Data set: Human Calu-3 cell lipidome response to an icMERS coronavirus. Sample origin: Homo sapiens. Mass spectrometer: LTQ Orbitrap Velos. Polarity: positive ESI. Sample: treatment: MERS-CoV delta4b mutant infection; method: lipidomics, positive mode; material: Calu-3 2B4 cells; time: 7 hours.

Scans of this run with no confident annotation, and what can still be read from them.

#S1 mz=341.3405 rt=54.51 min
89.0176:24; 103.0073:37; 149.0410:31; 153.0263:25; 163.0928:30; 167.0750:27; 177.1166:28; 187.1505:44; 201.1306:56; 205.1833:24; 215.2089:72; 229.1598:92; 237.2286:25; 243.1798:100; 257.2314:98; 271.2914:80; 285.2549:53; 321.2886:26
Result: Ion formula C22H45O2+; adduct and structure open. This scan alone may not settle the call. Much of the strong signal is not assigned to this ion.

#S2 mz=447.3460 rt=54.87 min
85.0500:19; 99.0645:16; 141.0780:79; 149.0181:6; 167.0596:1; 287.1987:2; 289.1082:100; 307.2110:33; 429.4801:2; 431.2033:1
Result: Ion formula probably C28H47O4+. This scan alone may not settle the call. Much of the strong signal is not assigned to this ion.

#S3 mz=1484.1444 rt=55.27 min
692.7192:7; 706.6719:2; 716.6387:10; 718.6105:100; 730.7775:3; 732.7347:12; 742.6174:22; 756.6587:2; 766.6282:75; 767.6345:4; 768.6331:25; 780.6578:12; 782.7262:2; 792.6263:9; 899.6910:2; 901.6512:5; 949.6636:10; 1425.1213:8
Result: Ion formula probably C84H161N2O14P2+. Another ion of the same compound would help confirm this. Much of the strong signal is not assigned to this ion.

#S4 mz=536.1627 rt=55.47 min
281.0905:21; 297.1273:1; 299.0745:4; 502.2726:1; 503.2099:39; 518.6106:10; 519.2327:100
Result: Reads as siloxane background ion. This scan alone may not settle the call.

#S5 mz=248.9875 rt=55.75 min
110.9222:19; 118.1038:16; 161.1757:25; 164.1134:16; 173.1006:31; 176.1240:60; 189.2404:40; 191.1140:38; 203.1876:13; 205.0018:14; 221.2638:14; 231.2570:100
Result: Reads as inorganic or metal-containing ion. This scan alone may not settle the call.

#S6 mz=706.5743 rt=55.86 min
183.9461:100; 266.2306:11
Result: Ion formula probably C39H81NO7P+. This scan alone may not settle the call. Much of the strong signal is not assigned to this ion.

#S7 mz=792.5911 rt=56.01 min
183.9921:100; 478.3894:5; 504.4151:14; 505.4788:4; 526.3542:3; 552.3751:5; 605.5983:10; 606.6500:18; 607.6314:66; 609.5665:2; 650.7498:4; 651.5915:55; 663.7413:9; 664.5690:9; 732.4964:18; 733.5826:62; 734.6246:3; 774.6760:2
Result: Ion formula probably C46H83NO7P+. This scan alone may not settle the call.

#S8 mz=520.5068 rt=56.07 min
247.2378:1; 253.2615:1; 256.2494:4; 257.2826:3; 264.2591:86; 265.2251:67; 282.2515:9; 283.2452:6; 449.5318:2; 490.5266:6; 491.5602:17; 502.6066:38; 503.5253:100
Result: Ion formula probably C34H66NO2+. This scan alone may not settle the call. Much of the strong signal is not assigned to this ion.

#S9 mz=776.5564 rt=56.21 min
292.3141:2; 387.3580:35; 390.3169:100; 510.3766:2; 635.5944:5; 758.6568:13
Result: Ion formula probably C45H79NO7P+. This scan alone may not settle the call.

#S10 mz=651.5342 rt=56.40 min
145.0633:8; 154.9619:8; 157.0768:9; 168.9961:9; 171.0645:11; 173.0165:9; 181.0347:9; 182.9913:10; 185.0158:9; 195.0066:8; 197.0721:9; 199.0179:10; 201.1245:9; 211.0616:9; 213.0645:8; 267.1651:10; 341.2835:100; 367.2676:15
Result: Likely formula C43H72O5 ([M+H-H2O]+, ion C43H71O4+). Likely class: Glycerolipids. This scan alone may not settle the call.
Peak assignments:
- 171.0645 C8H11O4+
- 341.2835 C24H37O+

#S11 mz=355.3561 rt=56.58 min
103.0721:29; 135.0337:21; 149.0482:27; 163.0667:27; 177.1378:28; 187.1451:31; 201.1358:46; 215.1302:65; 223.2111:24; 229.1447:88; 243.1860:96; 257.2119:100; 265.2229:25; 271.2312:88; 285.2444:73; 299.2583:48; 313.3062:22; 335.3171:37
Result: Ion formula C23H47O2+; adduct and structure open. This scan alone may not settle the call. Much of the strong signal is not assigned to this ion.

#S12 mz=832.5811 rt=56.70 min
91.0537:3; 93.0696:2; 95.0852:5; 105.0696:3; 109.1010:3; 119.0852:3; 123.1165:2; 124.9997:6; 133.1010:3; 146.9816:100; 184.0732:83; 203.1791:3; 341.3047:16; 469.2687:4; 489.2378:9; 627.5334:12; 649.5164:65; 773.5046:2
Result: Likely formula C46H84NO8P ([M+Na]+, ion C46H84NNaO8P+). Likely class: Glycerophospholipids.
Peak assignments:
- 95.0852 C7H11+
- 146.9816 C2H5NaO4P+
- 341.3047 C21H41O3+
- 489.2378 C25H39NaO6P+

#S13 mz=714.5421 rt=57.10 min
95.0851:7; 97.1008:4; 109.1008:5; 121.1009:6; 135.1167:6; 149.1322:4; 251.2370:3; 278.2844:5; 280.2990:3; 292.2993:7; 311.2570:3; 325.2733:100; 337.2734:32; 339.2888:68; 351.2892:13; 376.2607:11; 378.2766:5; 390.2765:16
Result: Likely formula C40H76NO7P ([M+H]+, ion C40H77NO7P+). Likely class: Glycerophospholipids.
Peak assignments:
- 95.0851 C7H11+
- 109.1008 C8H13+
- 121.1009 C9H13+
- 135.1167 C10H15+
- 278.2844 C19H36N+
- 292.2993 C20H38N+
- 325.2733 C20H37O3+
- 337.2734 C21H37O3+
- 339.2888 C21H39O3+
- 351.2892 C22H39O3+
- 376.2607 C19H39NO4P+
- 378.2766 C19H41NO4P+
- 390.2765 C20H41NO4P+

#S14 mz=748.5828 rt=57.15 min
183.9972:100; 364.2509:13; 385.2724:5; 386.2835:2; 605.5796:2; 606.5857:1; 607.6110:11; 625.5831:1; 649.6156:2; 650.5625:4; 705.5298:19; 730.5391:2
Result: Ion formula probably C41H83NO8P+. This scan alone may not settle the call. Much of the strong signal is not assigned to this ion.

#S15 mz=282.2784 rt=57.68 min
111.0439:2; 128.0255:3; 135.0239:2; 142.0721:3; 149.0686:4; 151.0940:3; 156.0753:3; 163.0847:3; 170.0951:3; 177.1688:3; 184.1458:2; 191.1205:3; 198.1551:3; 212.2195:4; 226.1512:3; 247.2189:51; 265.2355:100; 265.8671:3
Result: Ion formula probably C18H36NO+. Much of the strong signal is not assigned to this ion.

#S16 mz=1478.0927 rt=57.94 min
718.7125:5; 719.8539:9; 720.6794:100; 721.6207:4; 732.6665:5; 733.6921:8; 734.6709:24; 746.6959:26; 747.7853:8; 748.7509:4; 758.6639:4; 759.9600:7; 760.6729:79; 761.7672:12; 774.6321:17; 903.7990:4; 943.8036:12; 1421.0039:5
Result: Ion formula probably C82H156N2NaO14P2+. Another ion of the same compound would help confirm this. Much of the strong signal is not assigned to this ion.

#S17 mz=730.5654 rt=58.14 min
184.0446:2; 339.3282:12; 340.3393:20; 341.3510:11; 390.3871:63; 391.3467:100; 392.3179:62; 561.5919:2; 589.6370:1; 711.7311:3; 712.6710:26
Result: Ion formula probably C41H79NO7P+. What was isolated is the M+2 isotope of that ion.

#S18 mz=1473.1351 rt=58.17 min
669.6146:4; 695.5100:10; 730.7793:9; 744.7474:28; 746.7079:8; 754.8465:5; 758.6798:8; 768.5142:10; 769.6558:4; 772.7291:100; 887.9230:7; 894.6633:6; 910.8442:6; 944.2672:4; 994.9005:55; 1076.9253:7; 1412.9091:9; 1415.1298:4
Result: Ion formula probably C82H160N3O14P2+. Another ion of the same compound would help confirm this. Much of the strong signal is not assigned to this ion.

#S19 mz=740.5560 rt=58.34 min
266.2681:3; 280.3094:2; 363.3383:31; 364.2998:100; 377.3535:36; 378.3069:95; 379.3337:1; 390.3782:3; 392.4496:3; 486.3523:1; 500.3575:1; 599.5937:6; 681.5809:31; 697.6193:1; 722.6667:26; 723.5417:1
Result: A weak lead: PC 34:2, C42H80NO8P, [M+H-H2O]+. This scan alone may not settle the call.
Peak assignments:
- 364.2998 C26H38N+

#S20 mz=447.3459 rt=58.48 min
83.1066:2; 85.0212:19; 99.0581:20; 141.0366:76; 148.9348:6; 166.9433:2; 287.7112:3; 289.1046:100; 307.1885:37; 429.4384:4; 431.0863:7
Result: Likely formula C28H46O4 ([M+H]+, ion C28H47O4+). Much of the strong signal is not assigned to this ion.

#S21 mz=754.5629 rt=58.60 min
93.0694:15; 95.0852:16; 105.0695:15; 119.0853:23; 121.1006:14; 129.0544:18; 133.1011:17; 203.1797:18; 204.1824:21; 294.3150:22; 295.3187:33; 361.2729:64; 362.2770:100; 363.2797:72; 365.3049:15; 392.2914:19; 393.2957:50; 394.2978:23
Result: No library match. No confident formula. Fragments with one fitting formula: 133.1011 C10H13+, 129.0544 C6H9O3+, 121.1006 C9H13+, 119.0853 C9H11+, 105.0695 C8H9+, 95.0852 C7H11+, 93.0694 C7H9+.

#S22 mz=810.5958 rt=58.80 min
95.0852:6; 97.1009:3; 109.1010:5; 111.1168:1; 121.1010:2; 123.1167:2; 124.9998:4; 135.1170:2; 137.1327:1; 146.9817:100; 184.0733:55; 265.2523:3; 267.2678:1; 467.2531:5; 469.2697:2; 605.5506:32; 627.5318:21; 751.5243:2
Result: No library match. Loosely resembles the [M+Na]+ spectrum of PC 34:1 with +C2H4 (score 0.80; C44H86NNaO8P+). No confident formula. Fragments with one fitting formula: 95.0852 C7H11+.

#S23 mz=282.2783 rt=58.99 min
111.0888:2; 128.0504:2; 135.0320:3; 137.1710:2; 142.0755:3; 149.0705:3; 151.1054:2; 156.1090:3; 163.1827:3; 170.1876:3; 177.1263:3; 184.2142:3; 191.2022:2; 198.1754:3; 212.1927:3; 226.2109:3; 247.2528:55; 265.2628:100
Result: Ion formula C18H36NO+; adduct and structure open. This scan alone may not settle the call. Much of the strong signal is not assigned to this ion.

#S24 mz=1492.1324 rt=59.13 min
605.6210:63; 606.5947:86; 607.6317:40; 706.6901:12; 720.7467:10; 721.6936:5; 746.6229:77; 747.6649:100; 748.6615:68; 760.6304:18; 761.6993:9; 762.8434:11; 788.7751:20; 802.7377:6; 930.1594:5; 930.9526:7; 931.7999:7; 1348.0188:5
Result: Ion formula probably C82H161N2O16P2+. Another ion of the same compound would help confirm this. Much of the strong signal is not assigned to this ion.

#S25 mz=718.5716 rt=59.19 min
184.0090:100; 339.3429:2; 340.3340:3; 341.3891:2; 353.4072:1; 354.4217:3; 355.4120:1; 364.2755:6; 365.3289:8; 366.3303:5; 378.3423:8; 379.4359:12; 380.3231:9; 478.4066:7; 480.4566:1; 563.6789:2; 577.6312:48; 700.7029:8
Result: Ion formula probably C40H81NO7P+. This scan alone may not settle the call.
